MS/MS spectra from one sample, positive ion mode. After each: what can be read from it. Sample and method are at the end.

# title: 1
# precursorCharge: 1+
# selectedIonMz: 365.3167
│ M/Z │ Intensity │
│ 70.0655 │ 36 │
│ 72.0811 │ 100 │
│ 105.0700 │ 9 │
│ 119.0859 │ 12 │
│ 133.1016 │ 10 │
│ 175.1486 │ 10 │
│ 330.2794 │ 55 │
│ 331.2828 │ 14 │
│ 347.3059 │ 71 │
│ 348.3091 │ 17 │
Tentatively the lipid FA 18:3;O amide of putrescine (C22H40N2O2, [M+H]+). Estimated probability 0.81. Eluted at 4.1 min.
Fragment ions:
- 70.0655 C4H8N+
- 72.0811 C4H10N+
- 105.0700 C8H9+
- 119.0859 C9H11+
- 133.1016 C10H13+
- 175.1486 C13H19+ (C9H22N2O2 lost)
- 330.2794 C22H36NO+ (H2O + NH3 lost)
- 347.3059 C22H39N2O+ (H2O lost)

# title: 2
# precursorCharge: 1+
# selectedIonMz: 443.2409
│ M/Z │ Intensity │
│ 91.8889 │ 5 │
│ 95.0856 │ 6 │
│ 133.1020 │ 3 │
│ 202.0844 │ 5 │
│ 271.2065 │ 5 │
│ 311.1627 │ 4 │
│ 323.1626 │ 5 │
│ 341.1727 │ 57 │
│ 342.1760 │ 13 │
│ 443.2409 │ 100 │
Ion formula probably C24H36NaO6+. Estimated probability 0.90. Eluted at 4.1 min.
Fragment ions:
- 95.0856 C7H11+
- 133.1020 C10H13+
- 271.2065 C19H27O+ (C5H9NaO5 lost)
- 311.1627 C18H24NaO3+ (C6H12O3 lost)
- 323.1626 C19H24NaO3+ (C5H12O3 lost)
- 341.1727 C19H26NaO4+ (C5H10O2 lost)
- 443.2409 precursor
Candidates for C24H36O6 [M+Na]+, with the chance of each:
- CCC(C)C(=O)OC1CC(C)=CC2=CC(O)C(C)C(CCC3CC(O)CC(=O)O3)C21 7%
- 6'beta-Hydroxylovastatin, CCC(C)C(=O)OC1CC(C)(O)C=C2C=CC(C)C(CCC3CC(O)CC(=O)O3)C21 7%
- CCC(C)C(=O)OC1CC(OC)C=C2C=CC(C)C(CCC3CC(O)CC(=O)O3)C21 7%
- other 79%

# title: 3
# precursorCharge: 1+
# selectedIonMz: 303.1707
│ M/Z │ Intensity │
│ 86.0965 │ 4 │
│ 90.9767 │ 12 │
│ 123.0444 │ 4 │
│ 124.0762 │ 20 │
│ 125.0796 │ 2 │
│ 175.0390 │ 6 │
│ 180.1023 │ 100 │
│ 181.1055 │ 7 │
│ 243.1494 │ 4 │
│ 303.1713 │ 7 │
Ion formula probably C17H23N2O3+. Estimated probability 0.53. Eluted at 4.2 min.
Fragment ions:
- 86.0965 C5H12N+
- 124.0762 C7H10NO+ (C10H13NO2 lost)
- 175.0390 C10H7O3+ (C7H16N2 lost)
- 180.1023 C10H14NO2+ (C7H9NO lost)
- 303.1713 precursor

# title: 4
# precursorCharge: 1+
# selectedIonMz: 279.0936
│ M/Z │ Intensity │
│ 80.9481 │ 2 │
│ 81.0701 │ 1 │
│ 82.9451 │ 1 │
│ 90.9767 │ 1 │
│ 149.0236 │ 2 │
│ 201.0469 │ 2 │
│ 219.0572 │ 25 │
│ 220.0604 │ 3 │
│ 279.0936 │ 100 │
Ion formula probably C18H16OP+. Eluted at 4.2 min.

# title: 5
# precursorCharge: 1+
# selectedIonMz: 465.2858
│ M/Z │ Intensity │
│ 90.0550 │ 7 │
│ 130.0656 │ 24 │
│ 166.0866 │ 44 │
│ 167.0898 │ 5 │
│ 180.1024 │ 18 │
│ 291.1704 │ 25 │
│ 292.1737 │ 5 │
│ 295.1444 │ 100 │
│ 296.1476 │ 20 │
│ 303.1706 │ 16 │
By mass alone: 130.0656 C9H8N+, 90.0550 C3H8NO2+. Commonly read as 130.0656 (indole methylene), though other structures fit. No confident formula. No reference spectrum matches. Eluted at 4.2 min.

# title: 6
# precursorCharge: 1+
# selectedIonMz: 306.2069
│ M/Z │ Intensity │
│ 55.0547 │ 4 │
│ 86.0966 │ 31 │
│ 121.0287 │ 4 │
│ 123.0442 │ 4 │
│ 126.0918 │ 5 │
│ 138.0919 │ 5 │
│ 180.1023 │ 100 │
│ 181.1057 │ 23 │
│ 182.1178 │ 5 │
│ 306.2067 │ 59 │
C18H28NO3+; most likely C18H27NO3 as [M+H]+. No structure assigned. Class: Piperidines. This scan alone may not settle the call. Estimated probability 0.88. Eluted at 4.2 min.
Fragment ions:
- 86.0966 C5H12N+
- 126.0918 C7H12NO+ (C11H16O2 lost)
- 138.0919 C8H12NO+ (C10H16O2 lost)
- 180.1023 C10H14NO2+ (C8H14O lost)
- 182.1178 C10H16NO2+ (C8H12O lost)
- 306.2067 precursor
Candidates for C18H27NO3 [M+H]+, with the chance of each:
- O=C(CCCCCCc1ccc(O)c(O)c1)N1CCCCC1 (in silico) 20%
- other 80%

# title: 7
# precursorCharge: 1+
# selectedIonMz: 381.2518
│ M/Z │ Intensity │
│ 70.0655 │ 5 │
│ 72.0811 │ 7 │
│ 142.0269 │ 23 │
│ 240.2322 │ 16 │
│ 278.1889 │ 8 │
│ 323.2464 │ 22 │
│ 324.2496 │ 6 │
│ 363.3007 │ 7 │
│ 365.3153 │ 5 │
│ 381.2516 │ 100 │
[M+K]+ of C19H38N2O3; a weak lead is Lauramidopropyl betaine, CCCCCCCCCCCC(=O)NCCC[N+](C)(C)CC(=O)[O-] or something close to it. Another ion of the same compound would help confirm this. Estimated probability 0.56. Eluted at 4.2 min.
Fragment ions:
- 70.0655 C4H8N+
- 72.0811 C4H10N+
- 142.0269 C4H9KNO2+
- 240.2322 C15H30NO+ (C4H8KNO2 lost)
- 278.1889 C15H29KNO+ (C4H9NO2 lost)
- 323.2464 C17H36KN2O+ (C2H2O2 lost)
- 381.2516 precursor

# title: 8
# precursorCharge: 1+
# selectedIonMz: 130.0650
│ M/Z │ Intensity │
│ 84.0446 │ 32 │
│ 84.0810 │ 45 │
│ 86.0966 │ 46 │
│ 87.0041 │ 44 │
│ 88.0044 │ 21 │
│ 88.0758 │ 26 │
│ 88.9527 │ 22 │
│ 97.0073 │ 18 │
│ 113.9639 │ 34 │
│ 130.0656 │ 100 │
Ion formula probably C9H8N+. May be an in-source fragment. Some main peaks are unassigned, so the spectrum may be mixed. Eluted at 4.3 min.

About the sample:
Organism: Homo sapiens
Mass spectrometer: Q Exactive
Preparation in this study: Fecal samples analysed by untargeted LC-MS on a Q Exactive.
Clinical group: inflammatory bowel disease
Material: feces
Project: IBD Stool Samples Metabolomics
